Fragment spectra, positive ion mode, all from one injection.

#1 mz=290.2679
(57.070 | 7) <C4H9+>
(67.055 | 4) <C5H7+>
(69.070 | 4) <C5H9+>
(71.086 | 5) <C5H11+>
(74.060 | 7) <C3H8NO+>
(88.076 | 13) <C4H10NO+>
(93.070 | 5) <C7H9+>
(95.085 | 5) <C7H11+>
(106.086 | 11) <C4H12NO2+>
(107.085 | 5) <C8H11+>
(122.081 | 9) <C4H12NO3+>
(242.248 | 36) <C15H32NO+>
(273.188 | 15)
(290.268 | 100) <C16H36NO3+ precursor>
Result: Ion formula probably C16H36NO3+. (p = 0.68). RT 211 s.
Candidates for C16H32O3 [M+NH4]+, with the chance of each: 10% 16-hydroxypalmitic acid, O=C(O)CCCCCCCCCCCCCCCO; 3% hydroxyhexadecanoate, CCCCCCCCCCCCCCC(O)C(=O)O; 87% something else

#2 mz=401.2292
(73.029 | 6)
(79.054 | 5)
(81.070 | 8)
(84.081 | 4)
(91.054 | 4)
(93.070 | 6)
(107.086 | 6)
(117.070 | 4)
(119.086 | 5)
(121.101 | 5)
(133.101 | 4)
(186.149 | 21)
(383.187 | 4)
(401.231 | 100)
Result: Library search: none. No formula scored well. By mass alone: 133.101 C10H13+, 121.101 C9H13+, 119.086 C9H11+, 117.070 C9H9+, 107.086 C8H11+, 93.070 C7H9+, 91.054 C7H7+, 84.081 C5H10N+, 81.070 C6H9+, 79.054 C6H7+, 73.029 C3H5O2+. RT 230 s.

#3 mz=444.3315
(73.029 | 62) <C3H5O2+>
(79.054 | 46) <C6H7+>
(81.070 | 43) <C6H9+>
(89.060 | 48)
(93.070 | 69) <C7H9+>
(101.060 | 58) <C5H9O2+>
(107.049 | 48) <C7H7O+>
(121.065 | 44) <C8H9O+>
(129.055 | 100) <C6H9O3+>
(137.060 | 52) <C8H9O2+>
(181.086 | 96) <C10H13O3+>
(187.148 | 93) <C14H19+>
(191.143 | 44) <C13H19O+>
(299.199 | 42)
Result: Ion C24H46NO6+, likely [M+NH4]+ of C24H42O6; structure open. (p = 0.76). RT 229 s.

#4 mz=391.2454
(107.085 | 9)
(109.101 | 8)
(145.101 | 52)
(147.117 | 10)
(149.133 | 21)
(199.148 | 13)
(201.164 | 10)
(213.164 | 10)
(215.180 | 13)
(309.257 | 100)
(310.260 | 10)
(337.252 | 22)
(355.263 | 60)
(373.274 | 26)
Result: Ion C21H36NaO5+, likely [M+Na]+ of C21H36O5; structure open. RT 225 s.

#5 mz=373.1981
(67.054 | 7) <C5H7+>
(73.029 | 8) <C3H5O2+>
(81.070 | 9) <C6H9+>
(89.060 | 9)
(93.070 | 10) <C7H9+>
(95.086 | 9) <C7H11+>
(105.070 | 7) <C8H9+>
(107.086 | 9) <C8H11+>
(115.087 | 10)
(119.086 | 7) <C9H11+>
(131.085 | 9) <C10H11+>
(145.101 | 8) <C11H13+>
(355.263 | 40)
(373.199 | 100) <C22H29O5+ precursor>
Result: Ion formula probably C22H29O5+. A better scan would help confirm this. (p = 0.60). RT 214 s.

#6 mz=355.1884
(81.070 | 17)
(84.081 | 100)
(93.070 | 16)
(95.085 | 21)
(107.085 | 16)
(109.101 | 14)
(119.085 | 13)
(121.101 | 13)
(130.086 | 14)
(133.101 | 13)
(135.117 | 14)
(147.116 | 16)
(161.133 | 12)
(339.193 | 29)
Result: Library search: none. Candidate ion formulas, none certain: C14H31N2O6S+ (score 0.10, explains 96%). By mass alone: 161.133 C12H17+, 147.116 C11H15+, 135.117 C10H15+, 133.101 C10H13+, 121.101 C9H13+, 119.085 C9H11+, 109.101 C8H13+, 107.085 C8H11+, 95.085 C7H11+, 93.070 C7H9+, 84.081 C5H10N+, 81.070 C6H9+. RT 227 s.

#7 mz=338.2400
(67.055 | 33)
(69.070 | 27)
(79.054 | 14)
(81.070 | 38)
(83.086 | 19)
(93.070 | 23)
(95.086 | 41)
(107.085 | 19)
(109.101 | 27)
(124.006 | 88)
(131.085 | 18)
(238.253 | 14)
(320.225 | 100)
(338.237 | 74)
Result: Ion formula C20H33O4+; adduct and structure open. What was isolated is the M+1 isotope of that ion. (p = 0.91). RT 226 s.

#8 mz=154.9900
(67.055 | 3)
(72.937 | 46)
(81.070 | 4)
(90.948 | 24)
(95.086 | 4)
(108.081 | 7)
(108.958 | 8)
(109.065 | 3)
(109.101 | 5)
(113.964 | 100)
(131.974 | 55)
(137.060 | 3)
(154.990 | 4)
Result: Likely inorganic or metal-containing ion. (p = 0.80). RT 229 s.

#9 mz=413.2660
(67.055 | 1) <C5H7+>
(79.054 | 1) <C6H7+>
(81.070 | 1) <C6H9+>
(93.070 | 1) <C7H9+>
(95.086 | 1) <C7H11+>
(105.070 | 1) <C8H9+>
(119.085 | 1) <C9H11+>
(121.101 | 1) <C9H13+>
(137.060 | 1) <C8H9O2+>
(413.267 | 100) <C24H38NaO4+ precursor>
Result: [M+Na]+ of C24H38O4; best candidate, uncertain: 3a,7k-chenodeoxy-cholic-acid, CC(CCC(=O)O)C1CCC2C3C(=O)CC4CC(O)CCC4(C)C3CCC12C. (p = 0.52). RT 225 s.
Candidates for C24H38O4 [M+Na]+, with the chance of each: 52% 3a,7k-chenodeoxy-cholic-acid, CC(CCC(=O)O)C1CCC2C3C(=O)CC4CC(O)CCC4(C)C3CCC12C; 48% something else

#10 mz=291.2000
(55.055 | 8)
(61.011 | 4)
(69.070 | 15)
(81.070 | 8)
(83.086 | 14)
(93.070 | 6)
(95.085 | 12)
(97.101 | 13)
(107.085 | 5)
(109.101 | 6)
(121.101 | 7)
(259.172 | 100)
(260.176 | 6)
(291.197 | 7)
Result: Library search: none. Candidate ion formulas, none certain: C15H31O3S+ (score 0.10, explains 96%). By mass alone: 97.101 C7H13+, 83.086 C6H11+, 81.070 C6H9+, 69.070 C5H9+, 55.055 C4H7+. RT 233 s.

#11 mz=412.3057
(67.055 | 64) <C5H7+>
(70.065 | 70) <C4H8N+>
(71.049 | 63) <C4H7O+>
(79.054 | 61) <C6H7+>
(81.070 | 94) <C6H9+>
(91.054 | 70) <C7H7+>
(93.070 | 100) <C7H9+>
(95.085 | 69) <C7H11+>
(107.085 | 54) <C8H11+>
(115.086 | 70)
(116.071 | 50) <C5H10NO2+>
(119.086 | 72) <C9H11+>
(158.093 | 100)
(175.119 | 48)
Result: Ion formula probably C23H42NO5+. (p = 0.86). RT 233 s.
Candidates for C23H38O5 [M+NH4]+, with the chance of each: 10% Gemeprost, CCCCC(C)(C)C(O)C=CC1C(O)CC(=O)C1CCCCC=CC(=O)OC; 90% something else

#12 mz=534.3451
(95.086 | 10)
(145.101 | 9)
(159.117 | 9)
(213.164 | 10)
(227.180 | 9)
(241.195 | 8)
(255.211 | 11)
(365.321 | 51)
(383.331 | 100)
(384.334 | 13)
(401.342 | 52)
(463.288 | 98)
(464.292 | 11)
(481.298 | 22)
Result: Ion C27H52NO7S+, likely [M+NH4]+ of C27H48O7S; structure open. RT 219 s.

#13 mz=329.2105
(91.054 | 17) <C7H7+>
(93.070 | 19) <C7H9+>
(101.060 | 59) <C5H9O2+>
(105.070 | 18) <C8H9+>
(117.070 | 25) <C9H9+>
(129.055 | 44) <C6H9O3+>
(129.070 | 35) <C10H9+>
(131.086 | 27) <C10H11+>
(143.086 | 44) <C11H11+>
(145.101 | 19) <C11H13+>
(157.101 | 24) <C12H13+>
(185.132 | 100) <C14H17+>
(297.185 | 25) <C20H25O2+>
(329.211 | 25) <C21H29O3+ precursor>
Result: A weak lead: FA 20:7;O methyl ester, C21H28O3, [M+H]+. (p = 0.52). RT 214 s.

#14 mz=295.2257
(67.055 | 70) <C5H7+>
(69.070 | 33) <C5H9+>
(71.086 | 38) <C5H11+>
(79.054 | 31) <C6H7+>
(81.070 | 64) <C6H9+>
(83.086 | 31) <C6H11+>
(93.070 | 52) <C7H9+>
(95.085 | 46) <C7H11+>
(97.101 | 45) <C7H13+>
(107.086 | 48) <C8H11+>
(109.101 | 45) <C8H13+>
(121.101 | 33) <C9H13+>
(125.096 | 43) <C8H13O+>
(277.216 | 100) <C18H29O2+>
Result: A weak lead: FA 18:3;O, C18H30O3, [M+H]+. (p = 0.55). RT 233 s.

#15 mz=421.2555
(67.055 | 1)
(79.055 | 1)
(81.070 | 2) <C6H9+>
(91.054 | 1) <C7H7+>
(95.086 | 1) <C7H11+>
(105.070 | 1)
(121.101 | 1)
(183.063 | 20) <C7H12NaO4+>
(335.182 | 1)
(376.261 | 2)
(389.231 | 2) <C21H34NaO5+>
(391.246 | 2) <C21H36NaO5+>
(403.245 | 6) <C22H36NaO5+>
(421.257 | 100) <C22H38NaO6+ precursor>
Result: Ion C22H38NaO6+, likely [M+Na]+ of C22H38O6; structure open. (p = 0.80). RT 225 s.

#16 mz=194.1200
(58.066 | 18) <C3H8N+>
(71.086 | 4) <C5H11+>
(81.070 | 3) <C6H9+>
(87.044 | 3) <C4H7O2+>
(89.060 | 20)
(91.054 | 3) <C7H7+>
(93.070 | 3) <C7H9+>
(95.086 | 2)
(105.070 | 2)
(107.049 | 3) <C7H7O+>
(133.086 | 5)
(133.101 | 2) <C10H13+>
(135.044 | 53) <C8H7O2+>
(194.117 | 100) <C11H16NO2+ precursor>
Result: Ion C11H16NO2+, likely [M+H]+ of C11H15NO2; structure open. (p = 0.80). RT 217 s.
Candidates for C11H15NO2 [M+H]+, with the chance of each: 20% Butyl 4-aminobenzoate, CCCCOC(=O)c1ccc(N)cc1; 4% pentyl pyridine-4-carboxylate, CCCCCOC(=O)c1ccncc1; 76% something else

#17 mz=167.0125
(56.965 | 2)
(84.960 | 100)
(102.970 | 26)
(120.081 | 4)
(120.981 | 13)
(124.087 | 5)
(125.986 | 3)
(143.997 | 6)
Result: Likely inorganic or metal-containing ion. (p = 0.80). RT 231 s.

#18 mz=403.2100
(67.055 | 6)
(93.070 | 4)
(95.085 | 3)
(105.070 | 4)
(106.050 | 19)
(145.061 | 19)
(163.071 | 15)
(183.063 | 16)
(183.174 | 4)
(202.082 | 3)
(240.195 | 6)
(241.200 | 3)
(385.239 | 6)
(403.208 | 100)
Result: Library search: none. No formula scored well. By mass alone: 145.061 C5H9N2O3+, 106.050 C3H8NO3+, 105.070 C8H9+, 95.085 C7H11+, 93.070 C7H9+, 67.055 C5H7+. RT 213 s.

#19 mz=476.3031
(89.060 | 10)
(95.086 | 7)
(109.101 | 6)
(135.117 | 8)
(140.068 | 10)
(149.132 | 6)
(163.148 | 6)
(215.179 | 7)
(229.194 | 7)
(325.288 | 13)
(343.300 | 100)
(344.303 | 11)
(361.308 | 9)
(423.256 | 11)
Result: Ion formula probably C20H46NO11+. A better scan would help confirm this. Some main peaks are unassigned, so the spectrum may be mixed. RT 216 s.

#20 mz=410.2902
(67.055 | 36) <C5H7+>
(79.054 | 39) <C6H7+>
(81.070 | 43) <C6H9+>
(91.054 | 45) <C7H7+>
(93.070 | 44) <C7H9+>
(95.086 | 33) <C7H11+>
(105.070 | 32) <C8H9+>
(107.086 | 32) <C8H11+>
(119.086 | 34) <C9H11+>
(121.101 | 32) <C9H13+>
(131.086 | 41) <C10H11+>
(145.101 | 47) <C11H13+>
(357.279 | 100)
(374.309 | 38)
Result: Ion formula probably C23H40NO5+. (p = 0.68). RT 222 s.

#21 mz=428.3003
(67.055 | 39) <C5H7+>
(69.070 | 42) <C5H9+>
(81.070 | 48) <C6H9+>
(93.070 | 37) <C7H9+>
(95.086 | 53) <C7H11+>
(99.081 | 34) <C6H11O+>
(105.070 | 56) <C8H9+>
(119.086 | 36) <C9H11+>
(123.081 | 42) <C8H11O+>
(151.075 | 100) <C9H11O2+>
(151.112 | 82) <C10H15O+>
(183.102 | 42) <C10H15O3+>
(263.201 | 33) <C17H27O2+>
(347.260 | 41) <C22H35O3+>
Result: Ion C23H42NO6+, likely [M+NH4]+ of C23H38O6; structure open. (p = 0.84). RT 220 s.

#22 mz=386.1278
(67.055 | 27) <C5H7+>
(71.049 | 48) <C4H7O+>
(81.070 | 49) <C6H9+>
(91.054 | 47) <C7H7+>
(93.070 | 25) <C7H9+>
(99.080 | 42) <C6H11O+>
(105.070 | 34) <C8H9+>
(117.070 | 50) <C9H9+>
(119.086 | 35) <C9H11+>
(131.085 | 33) <C10H11+>
(133.101 | 52) <C10H13+>
(161.096 | 69) <C11H13O+>
(229.108 | 41) <C12H13N4O+>
(386.128 | 100) <C18H20N5O3S+ precursor>
Result: Ion formula probably C18H20N5O3S+. A better scan would help confirm this. (p = 0.81). RT 217 s.

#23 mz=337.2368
(67.054 | 31) <C5H7+>
(69.070 | 46) <C5H9+>
(79.054 | 31) <C6H7+>
(81.070 | 41) <C6H9+>
(93.070 | 60) <C7H9+>
(107.085 | 44) <C8H11+>
(131.086 | 41) <C10H11+>
(135.117 | 55) <C10H15+>
(149.096 | 43) <C10H13O+>
(149.132 | 26) <C11H17+>
(153.127 | 27) <C10H17O+>
(177.091 | 32) <C11H13O2+>
(301.215 | 37) <C20H29O2+>
(337.235 | 100) <C20H33O4+ precursor>
Result: Ion formula C20H33O4+; adduct and structure open. A better scan would help confirm this. (p = 0.98). RT 229 s.

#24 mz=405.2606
(56.050 | 2)
(79.054 | 3) <C6H7+>
(81.070 | 4) <C6H9+>
(91.054 | 1) <C7H7+>
(93.070 | 3) <C7H9+>
(95.086 | 3) <C7H11+>
(107.086 | 2) <C8H11+>
(109.102 | 2) <C8H13+>
(119.085 | 2) <C9H11+>
(131.085 | 1) <C10H11+>
(149.096 | 1) <C10H13O+>
(373.140 | 4)
(387.215 | 3)
(405.262 | 100) <C22H38NaO5+ precursor>
Result: Ion formula probably C22H38NaO5+. (p = 0.73). RT 215 s.

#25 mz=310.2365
(55.018 | 5) <C3H3O+>
(55.055 | 3) <C4H7+>
(57.070 | 3) <C4H9+>
(72.081 | 3)
(73.029 | 5) <C3H5O2+>
(85.065 | 6) <C5H9O+>
(89.060 | 6)
(109.101 | 16) <C8H13+>
(125.096 | 15) <C8H13O+>
(137.096 | 3) <C9H13O+>
(142.122 | 4)
(154.122 | 3) <C9H16NO+>
(186.149 | 4) <C10H20NO2+>
(310.237 | 100) <C18H32NO3+ precursor>
Result: Ion formula probably C18H32NO3+. A better scan would help confirm this. (p = 0.76). RT 231 s.

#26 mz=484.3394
(60.081 | 4)
(86.096 | 10) <C5H12N+>
(104.107 | 100) <C5H14NO+>
(125.000 | 5) <C2H6O4P+>
(179.143 | 3)
(184.073 | 13) <C5H15NO4P+>
(349.274 | 19) <C22H37O3+>
(484.340 | 18) <C23H51NO7P+ precursor>
Result: Ion C23H51NO7P+, likely [M+H]+ of C23H50NO7P; structure open. (p = 0.78). RT 229 s.

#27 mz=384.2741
(67.055 | 48) <C5H7+>
(71.086 | 45) <C5H11+>
(79.054 | 55) <C6H7+>
(81.070 | 100) <C6H9+>
(91.054 | 49) <C7H7+>
(93.070 | 73) <C7H9+>
(99.081 | 44) <C6H11O+>
(105.070 | 54) <C8H9+>
(107.086 | 46) <C8H11+>
(109.065 | 50) <C7H9O+>
(119.086 | 41) <C9H11+>
(131.086 | 39) <C10H11+>
(135.080 | 43) <C9H11O+>
(137.060 | 63) <C8H9O2+>
Result: Ion C21H38NO5+, likely [M+NH4]+ of C21H34O5; structure open. (p = 0.86). RT 226 s.

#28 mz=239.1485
(73.029 | 18) <C3H5O2+>
(81.070 | 13) <C6H9+>
(89.060 | 96) <C4H9O2+>
(93.070 | 10) <C7H9+>
(95.086 | 19) <C7H11+>
(105.070 | 9) <C8H9+>
(107.085 | 13) <C8H11+>
(109.101 | 20) <C8H13+>
(133.086 | 39) <C6H13O3+>
(170.078 | 18)
(177.086 | 24)
(197.102 | 11) <C7H17O6+>
(216.127 | 18)
(225.133 | 100) <C9H21O6+>
Result: Ion formula probably C10H23O6+. (p = 0.60). RT 222 s.
Candidates for C10H22O6 [M+H]+, with the chance of each: 42% pentaethylene glycol, OCCOCCOCCOCCOCCO; 58% something else

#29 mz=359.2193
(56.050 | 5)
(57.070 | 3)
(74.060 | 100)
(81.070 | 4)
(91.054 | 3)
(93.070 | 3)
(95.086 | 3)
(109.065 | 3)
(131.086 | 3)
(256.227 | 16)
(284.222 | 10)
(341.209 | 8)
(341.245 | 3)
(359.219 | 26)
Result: Ion formula probably C22H31O4+. A better scan would help confirm this. Some main peaks are unassigned, so the spectrum may be mixed. RT 227 s.

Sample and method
Source given for the study: environmental samples
Acquired on: Q Exactive
Preparation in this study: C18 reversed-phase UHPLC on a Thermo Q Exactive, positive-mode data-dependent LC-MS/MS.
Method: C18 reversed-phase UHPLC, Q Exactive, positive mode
Project: EMP 500 Metabolomics
Repository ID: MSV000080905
